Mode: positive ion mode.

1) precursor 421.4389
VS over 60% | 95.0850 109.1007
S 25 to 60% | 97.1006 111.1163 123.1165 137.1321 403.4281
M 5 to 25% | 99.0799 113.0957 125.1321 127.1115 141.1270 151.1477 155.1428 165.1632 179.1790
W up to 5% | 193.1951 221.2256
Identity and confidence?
Likely formula C29H56O ([M+H]+, ion C29H57O+). (p = 0.80). Retention 18.8 min.
Peak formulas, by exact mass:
m/z 403.4281 C29H55+ (loss of H2O)
m/z 221.2256 C16H29+
m/z 193.1951 C14H25+
m/z 179.1790 C13H23+
m/z 165.1632 C12H21+
m/z 155.1428 C10H19O+
m/z 151.1477 C11H19+
m/z 141.1270 C9H17O+
m/z 137.1321 C10H17+
m/z 127.1115 C8H15O+
m/z 125.1321 C9H17+
m/z 123.1165 C9H15+
m/z 113.0957 C7H13O+
m/z 111.1163 C8H15+
m/z 109.1007 C8H13+
m/z 99.0799 C6H11O+
m/z 97.1006 C7H13+
m/z 95.0850 C7H11+
Candidates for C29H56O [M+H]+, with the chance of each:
nonacos-10-en-2-one, CCCCCCCCCCCCCCCCCCC=CCCCCCCCC(C)=O 0.18
none of these 0.82

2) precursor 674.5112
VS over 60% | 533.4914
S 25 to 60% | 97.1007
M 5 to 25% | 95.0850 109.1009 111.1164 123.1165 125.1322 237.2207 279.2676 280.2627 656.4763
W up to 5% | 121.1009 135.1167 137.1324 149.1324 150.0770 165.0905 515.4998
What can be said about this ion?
Likely formula C37H72NO7P ([M+H]+, ion C37H73NO7P+). (p = 0.80). Retention 19.0 min.
Peak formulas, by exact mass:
m/z 533.4914 C35H65O3+
m/z 515.4998 C32H67O4+
m/z 280.2627 C18H34NO+
m/z 279.2676 C19H35O+
m/z 237.2207 C16H29O+
m/z 135.1167 C10H15+
m/z 125.1322 C9H17+
m/z 123.1165 C9H15+
m/z 121.1009 C9H13+
m/z 111.1164 C8H15+
m/z 109.1009 C8H13+
m/z 97.1007 C7H13+
m/z 95.0850 C7H11+

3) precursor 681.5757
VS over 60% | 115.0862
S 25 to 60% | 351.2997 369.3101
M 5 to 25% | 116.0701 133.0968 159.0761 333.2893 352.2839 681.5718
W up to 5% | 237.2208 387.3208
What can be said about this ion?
Tentatively CCCCCCCCCCCCCC(CC(=O)NC(CCCN)C(=O)O)OC(=O)CC(O)CCCCCCCC1CC1CCCCCC or a related isomer (C40H76N2O6, [M+H]+). Likely class: Carboxylic acids and derivatives. (p = 0.52). Retention 19.3 min.
Peak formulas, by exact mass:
m/z 681.5718 precursor
m/z 369.3101 C21H41N2O3+
m/z 352.2839 C21H38NO3+
m/z 351.2997 C21H39N2O2+
m/z 333.2893 C21H37N2O+
m/z 237.2208 C16H29O+
m/z 159.0761 C6H11N2O3+
m/z 133.0968 C5H13N2O2+
m/z 116.0701 C5H10NO2+
m/z 115.0862 C5H11N2O+
Candidates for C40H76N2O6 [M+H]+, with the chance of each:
CCCCCCCCCCCCCC(CC(=O)NC(CCCN)C(=O)O)OC(=O)C(O)CCCCCCCCC1CC1CCCCCC 0.30
CCCCCCCCCCCCCC(CC(=O)NC(CCCN)C(=O)O)OC(=O)CC(O)CCCCCCCC1CC1CCCCCC 0.30
none of these 0.40

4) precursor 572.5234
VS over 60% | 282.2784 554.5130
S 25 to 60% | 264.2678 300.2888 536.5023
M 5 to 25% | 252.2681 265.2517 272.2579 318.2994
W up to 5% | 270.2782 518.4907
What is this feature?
Tentatively the lipid Cer 34:0;O4 (C34H69NO5, [M+H]+). (p = 0.56). Retention 19.5 min.
Peak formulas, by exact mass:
m/z 554.5130 C34H68NO4+ (loss of H2O)
m/z 536.5023 C34H66NO3+ (loss of 2 H2O)
m/z 518.4907 C34H64NO2+ (loss of 3 H2O)
m/z 318.2994 C18H40NO3+
m/z 300.2888 C18H38NO2+
m/z 282.2784 C18H36NO+
m/z 272.2579 C16H34NO2+
m/z 270.2782 C17H36NO+
m/z 265.2517 C18H33O+
m/z 264.2678 C18H34N+
m/z 252.2681 C17H34N+

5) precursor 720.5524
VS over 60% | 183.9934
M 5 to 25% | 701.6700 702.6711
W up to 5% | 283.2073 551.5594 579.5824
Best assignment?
Ion formula probably C39H79NO8P+. A better scan would help confirm this. Retention 19.0 min.

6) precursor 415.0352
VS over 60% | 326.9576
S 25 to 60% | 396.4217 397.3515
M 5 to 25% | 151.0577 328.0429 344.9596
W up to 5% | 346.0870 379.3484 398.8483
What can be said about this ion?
Reads as inorganic or metal-containing ion. A better scan would help confirm this. (p = 0.78). Retention 19.1 min.

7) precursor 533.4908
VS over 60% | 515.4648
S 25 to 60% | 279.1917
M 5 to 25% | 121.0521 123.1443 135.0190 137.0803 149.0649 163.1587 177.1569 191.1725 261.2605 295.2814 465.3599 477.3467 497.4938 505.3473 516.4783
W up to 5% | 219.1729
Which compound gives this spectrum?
Ion formula probably C35H65O3+. A better scan would help confirm this. Some main peaks are unassigned, so the spectrum may be mixed. Retention 18.9 min.

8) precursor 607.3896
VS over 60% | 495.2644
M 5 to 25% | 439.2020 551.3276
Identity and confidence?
Likely formula C38H55O4P ([M+H]+, ion C38H56O4P+). Likely class: Organic phosphoric acids and derivatives. (p = 0.88). Retention 19.4 min.
Peak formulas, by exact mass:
m/z 551.3276 C34H48O4P+ (loss of C4H8)
m/z 495.2644 C30H40O4P+
m/z 439.2020 C26H32O4P+
Candidates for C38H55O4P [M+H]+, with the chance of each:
CC(C)(C)c1ccc(OP(=O)(Oc2ccc(C(C)(C)C)cc2C(C)(C)C)Oc2ccc(C(C)(C)C)cc2C(C)(C)C)cc1 (in silico) 0.16
(2-tert-butylphenyl) bis(2,4-ditert-butylphenyl) phosphate, CC(C)(C)c1ccc(OP(=O)(Oc2ccccc2C(C)(C)C)Oc2ccc(C(C)(C)C)cc2C(C)(C)C)c(C(C)(C)C)c1 0.04
none of these 0.80

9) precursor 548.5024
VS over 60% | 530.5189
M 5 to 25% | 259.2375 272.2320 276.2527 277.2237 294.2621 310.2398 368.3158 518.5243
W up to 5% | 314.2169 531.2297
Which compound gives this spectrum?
Composition C35H66NO3+; not identified further. A better scan would help confirm this. Some main peaks are unassigned, so the spectrum may be mixed. Retention 18.5 min.

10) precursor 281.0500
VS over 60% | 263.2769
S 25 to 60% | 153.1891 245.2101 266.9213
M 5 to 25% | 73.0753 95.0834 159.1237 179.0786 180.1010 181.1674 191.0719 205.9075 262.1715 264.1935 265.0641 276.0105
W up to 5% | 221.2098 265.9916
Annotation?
Fragments with one fitting formula: 73.0753 C3H9N2+. No confident formula. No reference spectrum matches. Retention 19.1 min.

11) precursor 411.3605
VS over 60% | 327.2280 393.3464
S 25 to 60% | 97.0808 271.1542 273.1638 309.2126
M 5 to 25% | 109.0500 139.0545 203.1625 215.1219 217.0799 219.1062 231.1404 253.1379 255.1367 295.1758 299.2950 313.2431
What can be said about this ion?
Ion formula probably C29H47O+. A better scan would help confirm this. Some main peaks are unassigned, so the spectrum may be mixed. Retention 19.5 min.

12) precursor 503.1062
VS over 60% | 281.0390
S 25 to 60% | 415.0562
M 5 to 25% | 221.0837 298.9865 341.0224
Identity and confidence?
Reads as siloxane background ion. A better scan would help confirm this. (p = 0.93). Retention 19.1 min.

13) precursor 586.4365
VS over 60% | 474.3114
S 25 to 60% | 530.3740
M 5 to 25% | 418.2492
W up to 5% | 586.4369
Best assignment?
Mass differences fit C4H8 to 530.3740. Tentative formulas, best first: C36H61NO3P+, score 0.18. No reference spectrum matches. Retention 19.2 min.

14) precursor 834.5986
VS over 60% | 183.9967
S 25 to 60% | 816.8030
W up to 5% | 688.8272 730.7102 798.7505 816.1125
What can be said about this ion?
Ion formula probably C48H85NO8P+. A better scan would help confirm this. Some main peaks are unassigned, so the spectrum may be mixed. Retention 19.6 min.

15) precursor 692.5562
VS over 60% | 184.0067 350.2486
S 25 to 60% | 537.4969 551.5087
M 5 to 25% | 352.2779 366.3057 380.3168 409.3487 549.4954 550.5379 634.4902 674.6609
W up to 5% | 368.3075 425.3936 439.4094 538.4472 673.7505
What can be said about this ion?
Ion formula probably C38H79NO7P+. A better scan would help confirm this. Retention 19.5 min.

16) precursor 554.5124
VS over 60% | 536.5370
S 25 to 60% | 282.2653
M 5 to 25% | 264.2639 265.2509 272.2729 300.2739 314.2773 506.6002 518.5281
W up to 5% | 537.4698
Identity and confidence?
Ion formula probably C34H68NO4+. Some main peaks are unassigned, so the spectrum may be mixed. Retention 19.4 min.

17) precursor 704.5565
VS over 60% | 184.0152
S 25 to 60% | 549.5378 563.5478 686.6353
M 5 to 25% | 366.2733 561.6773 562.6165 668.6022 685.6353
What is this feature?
Likely formula C39H78NO7P ([M+H]+, ion C39H79NO7P+). Likely class: Glycerophospholipids. (p = 0.71). Retention 18.9 min.
Peak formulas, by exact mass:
m/z 184.0152 C7H7NO3P+

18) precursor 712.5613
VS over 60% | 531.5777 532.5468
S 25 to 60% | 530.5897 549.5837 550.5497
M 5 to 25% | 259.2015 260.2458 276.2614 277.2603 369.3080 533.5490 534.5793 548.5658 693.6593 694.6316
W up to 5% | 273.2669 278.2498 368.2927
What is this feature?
Ion formula probably C41H76NO8+. What was isolated is the M+2 isotope of that ion. Retention 18.5 min.

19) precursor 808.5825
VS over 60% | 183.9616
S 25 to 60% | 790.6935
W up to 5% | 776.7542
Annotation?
Ion formula probably C46H83NO8P+. A better scan would help confirm this. Some main peaks are unassigned, so the spectrum may be mixed. Retention 19.5 min.

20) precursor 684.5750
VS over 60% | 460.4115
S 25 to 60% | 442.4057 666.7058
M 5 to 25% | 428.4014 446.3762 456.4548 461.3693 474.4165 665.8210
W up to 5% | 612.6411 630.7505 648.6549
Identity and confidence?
Composition C40H78NO7+; not identified further. A better scan would help confirm this. (p = 0.97). Retention 19.7 min.

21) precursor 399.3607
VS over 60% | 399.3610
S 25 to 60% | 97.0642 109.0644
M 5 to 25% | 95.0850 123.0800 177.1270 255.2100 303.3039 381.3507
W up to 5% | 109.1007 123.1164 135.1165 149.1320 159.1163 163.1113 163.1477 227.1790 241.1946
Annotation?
[M+H]+ of C28H46O; best candidate, uncertain: campest-4-en-3-one, CC(C)C(C)CCC(C)C1CCC2C3CCC4=CC(=O)CCC4(C)C3CCC12C. Likely class: Steroids and steroid derivatives. (p = 0.68). Retention 19.4 min.
Peak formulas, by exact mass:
m/z 399.3610 precursor
m/z 381.3507 C28H45+ (loss of H2O)
m/z 303.3039 C22H39+ (loss of C6H8O)
m/z 255.2100 C19H27+
m/z 241.1946 C18H25+
m/z 227.1790 C17H23+
m/z 177.1270 C12H17O+
m/z 163.1477 C12H19+
m/z 163.1113 C11H15O+
m/z 159.1163 C12H15+
m/z 149.1320 C11H17+
m/z 135.1165 C10H15+
m/z 123.1164 C9H15+
m/z 123.0800 C8H11O+
m/z 109.1007 C8H13+
m/z 109.0644 C7H9O+
m/z 97.0642 C6H9O+
m/z 95.0850 C7H11+
Candidates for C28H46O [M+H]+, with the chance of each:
campest-4-en-3-one, CC(C)C(C)CCC(C)C1CCC2C3CCC4=CC(=O)CCC4(C)C3CCC12C 0.68
CCC(C)CCCC(C)C1CCC2C3CCC4=CC(=O)CCC4(C)C3CCC12C 0.03
none of these 0.29

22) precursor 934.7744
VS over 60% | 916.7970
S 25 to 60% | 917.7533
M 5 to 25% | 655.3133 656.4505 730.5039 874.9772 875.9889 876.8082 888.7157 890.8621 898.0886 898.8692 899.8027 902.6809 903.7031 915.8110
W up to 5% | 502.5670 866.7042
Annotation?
Ion formula probably C60H102NO6+. What was isolated is the M+2 isotope of that ion. Retention 18.7 min.

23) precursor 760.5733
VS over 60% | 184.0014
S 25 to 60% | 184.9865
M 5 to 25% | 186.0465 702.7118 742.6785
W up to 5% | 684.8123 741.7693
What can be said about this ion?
Ion formula probably C42H81NO8P+. What was isolated is the M+2 isotope of that ion. (p = 0.63). Retention 18.6 min.

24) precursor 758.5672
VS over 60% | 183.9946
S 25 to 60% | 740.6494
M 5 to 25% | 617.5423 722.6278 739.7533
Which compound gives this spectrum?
Likely formula C42H80NO8P ([M+H]+, ion C42H81NO8P+). (p = 0.88). Retention 18.8 min.

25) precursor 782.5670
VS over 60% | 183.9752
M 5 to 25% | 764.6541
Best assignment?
Ion formula probably C44H81NO8P+. A better scan would help confirm this. (p = 0.79). Retention 18.8 min.

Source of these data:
Source given for the study: soil microbial community
Acquired on: LTQ Orbitrap Velos Pro
Preparation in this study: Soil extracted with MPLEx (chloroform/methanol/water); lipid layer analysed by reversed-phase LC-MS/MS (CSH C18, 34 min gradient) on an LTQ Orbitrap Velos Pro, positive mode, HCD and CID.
This injection: treatment: rewetting with water to 19% gravimetric water; material: arid grassland soil; method: LC-MS/MS positive mode, reversed-phase lipidomics; time: 90 min after wet-up
Study: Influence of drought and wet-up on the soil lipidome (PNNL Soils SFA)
